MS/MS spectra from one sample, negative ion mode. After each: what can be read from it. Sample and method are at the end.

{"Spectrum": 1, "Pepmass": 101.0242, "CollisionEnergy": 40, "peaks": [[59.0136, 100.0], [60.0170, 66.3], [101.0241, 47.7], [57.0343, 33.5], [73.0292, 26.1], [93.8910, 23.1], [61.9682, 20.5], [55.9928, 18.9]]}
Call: Composition C4H5O3-; not identified further. This scan alone may not settle the call. The spectrum may be mixed. Eluted at 165 s.
Fragment ions: m/z 57.0343 C3H5O- (loss of CO2); m/z 59.0136 C2H3O2- (loss of C2H2O); m/z 73.0292 C3H5O2- (loss of CO); m/z 101.0241 C4H5O3- precursor

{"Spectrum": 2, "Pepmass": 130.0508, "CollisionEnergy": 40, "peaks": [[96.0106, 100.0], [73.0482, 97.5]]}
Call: Composition C5H8NO3-; not identified further. This scan alone may not settle the call. The spectrum may be mixed. Eluted at 165 s.

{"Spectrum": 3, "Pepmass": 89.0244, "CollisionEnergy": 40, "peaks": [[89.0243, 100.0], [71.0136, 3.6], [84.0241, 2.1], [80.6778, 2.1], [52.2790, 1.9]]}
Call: Tentative composition C3H5O3-. This scan alone may not settle the call. Eluted at 167 s.

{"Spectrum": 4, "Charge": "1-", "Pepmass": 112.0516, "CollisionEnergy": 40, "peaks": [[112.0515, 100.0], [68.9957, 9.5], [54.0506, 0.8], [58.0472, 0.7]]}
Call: Tentative composition C4H6N3O-. Eluted at 167 s.

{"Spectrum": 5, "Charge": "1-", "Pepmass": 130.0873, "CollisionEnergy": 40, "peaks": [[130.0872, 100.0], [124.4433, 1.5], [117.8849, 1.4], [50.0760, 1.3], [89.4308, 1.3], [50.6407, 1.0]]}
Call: Composition C6H12NO2-; not identified further. This scan alone may not settle the call. Eluted at 167 s.

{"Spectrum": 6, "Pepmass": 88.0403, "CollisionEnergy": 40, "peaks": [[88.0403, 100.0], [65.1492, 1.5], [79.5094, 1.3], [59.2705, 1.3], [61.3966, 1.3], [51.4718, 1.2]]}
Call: Tentative composition C3H6NO2-. Possibly formed in the source. Eluted at 167 s.

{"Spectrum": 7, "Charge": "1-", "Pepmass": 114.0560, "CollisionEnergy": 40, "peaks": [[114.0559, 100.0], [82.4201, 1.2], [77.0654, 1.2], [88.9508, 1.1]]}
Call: Composition C5H8NO2-; not identified further. This scan alone may not settle the call. Eluted at 169 s.

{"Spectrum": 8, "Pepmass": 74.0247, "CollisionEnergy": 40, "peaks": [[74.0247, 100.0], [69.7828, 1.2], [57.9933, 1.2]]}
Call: Composition C2H4NO2-; not identified further. Possibly formed in the source. Eluted at 169 s.

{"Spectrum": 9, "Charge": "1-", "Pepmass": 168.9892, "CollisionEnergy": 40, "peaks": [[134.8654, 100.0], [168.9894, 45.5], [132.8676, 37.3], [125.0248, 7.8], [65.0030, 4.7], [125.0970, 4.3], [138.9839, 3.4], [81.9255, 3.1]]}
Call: Likely inorganic or metal-containing ion. Eluted at 171 s.

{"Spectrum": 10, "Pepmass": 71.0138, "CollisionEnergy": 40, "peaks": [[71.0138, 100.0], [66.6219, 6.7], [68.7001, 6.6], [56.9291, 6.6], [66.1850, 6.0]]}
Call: Composition C3H3O2-; not identified further. Possibly formed in the source. Eluted at 173 s.

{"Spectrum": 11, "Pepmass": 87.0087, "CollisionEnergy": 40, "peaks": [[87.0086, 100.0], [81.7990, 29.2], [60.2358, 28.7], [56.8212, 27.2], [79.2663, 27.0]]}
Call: Tentative composition C3H3O3-. Another ion of the same compound would help confirm this. Eluted at 175 s.

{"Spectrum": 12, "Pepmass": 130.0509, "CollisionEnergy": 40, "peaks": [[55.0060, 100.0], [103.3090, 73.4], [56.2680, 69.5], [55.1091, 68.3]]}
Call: Composition C5H8NO3-; not identified further. This scan alone may not settle the call. Eluted at 177 s.

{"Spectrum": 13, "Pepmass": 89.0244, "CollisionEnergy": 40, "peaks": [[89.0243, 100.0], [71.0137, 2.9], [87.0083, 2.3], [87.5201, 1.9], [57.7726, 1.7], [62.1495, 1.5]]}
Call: Tentative composition C3H5O3-. This scan alone may not settle the call. Eluted at 179 s.

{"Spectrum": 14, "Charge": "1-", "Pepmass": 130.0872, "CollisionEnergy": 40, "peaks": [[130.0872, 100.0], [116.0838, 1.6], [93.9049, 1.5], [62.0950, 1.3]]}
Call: Composition C6H12NO2-; not identified further. Eluted at 179 s.

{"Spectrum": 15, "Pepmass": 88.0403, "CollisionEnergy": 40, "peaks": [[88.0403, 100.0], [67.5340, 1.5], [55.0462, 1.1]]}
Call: Tentative composition C3H6NO2-. Possibly formed in the source. Eluted at 179 s.

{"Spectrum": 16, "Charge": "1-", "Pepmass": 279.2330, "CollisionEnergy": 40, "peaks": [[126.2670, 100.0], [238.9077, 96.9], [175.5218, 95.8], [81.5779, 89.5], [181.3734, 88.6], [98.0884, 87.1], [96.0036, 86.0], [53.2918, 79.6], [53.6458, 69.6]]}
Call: Tentative composition C18H31O2-. Some main peaks are unassigned, so the spectrum may be mixed. Eluted at 185 s.

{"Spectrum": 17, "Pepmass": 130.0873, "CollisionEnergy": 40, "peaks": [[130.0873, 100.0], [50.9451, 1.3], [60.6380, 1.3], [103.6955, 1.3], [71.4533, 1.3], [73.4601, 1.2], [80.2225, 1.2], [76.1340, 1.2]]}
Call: Composition C6H12NO2-; not identified further. This scan alone may not settle the call. Eluted at 190 s.

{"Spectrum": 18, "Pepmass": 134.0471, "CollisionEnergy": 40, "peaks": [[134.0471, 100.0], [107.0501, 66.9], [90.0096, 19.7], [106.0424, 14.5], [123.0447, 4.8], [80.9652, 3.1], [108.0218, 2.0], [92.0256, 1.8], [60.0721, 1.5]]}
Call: Composition C5H4N5-; not identified further. Eluted at 192 s.

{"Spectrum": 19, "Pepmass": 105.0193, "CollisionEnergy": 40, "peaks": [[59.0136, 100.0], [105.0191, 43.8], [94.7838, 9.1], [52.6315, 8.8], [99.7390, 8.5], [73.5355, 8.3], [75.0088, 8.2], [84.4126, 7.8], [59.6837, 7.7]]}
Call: Composition C3H5O4-; not identified further. Eluted at 192 s.
Fragment ions: m/z 59.0136 C2H3O2- (loss of CH2O2); m/z 75.0088 C2H3O3- (loss of CH2O); m/z 105.0191 C3H5O4- precursor

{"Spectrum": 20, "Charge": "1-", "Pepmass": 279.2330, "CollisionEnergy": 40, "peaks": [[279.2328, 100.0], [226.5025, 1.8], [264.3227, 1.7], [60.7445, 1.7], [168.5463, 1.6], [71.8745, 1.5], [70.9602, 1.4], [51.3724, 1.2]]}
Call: Tentative composition C18H31O2-. This scan alone may not settle the call. Eluted at 196 s.

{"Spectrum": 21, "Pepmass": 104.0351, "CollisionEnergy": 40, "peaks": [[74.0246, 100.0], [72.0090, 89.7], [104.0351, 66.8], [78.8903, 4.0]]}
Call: Ion C3H6NO3-, likely [M-H]- of C3H7NO3; structure open. Eluted at 196 s.
Fragment ions: m/z 72.0090 C2H2NO2- (loss of CH4O); m/z 74.0246 C2H4NO2- (loss of CH2O); m/z 104.0351 C3H6NO3- precursor
Candidates for C3H7NO3 [M-H]-, with the chance of each: SERINE, NC(CO)C(=O)O, p=0.41; 2,3-dihydroxypropanamide, NC(=O)C(O)CO, p=0.04; other, p=0.55

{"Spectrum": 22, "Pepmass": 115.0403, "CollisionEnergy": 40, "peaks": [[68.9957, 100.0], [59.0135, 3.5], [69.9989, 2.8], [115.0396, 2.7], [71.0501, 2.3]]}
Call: Tentative composition C5H7O3-. Some main peaks are unassigned, so the spectrum may be mixed. The spectrum may be mixed. Eluted at 196 s.

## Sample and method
Study organism: Homo sapiens
Instrument: Thermo Q Exactive Plus Orbitrap
Sample: material: Brain; chromatography: HILIC; Water''s Xbridge amide (100 x 3mm, 3.5 um)
Data set: Title: Myeloid cell-derived creatine in the hypoxic niche promotes glioblastoma growth
Repository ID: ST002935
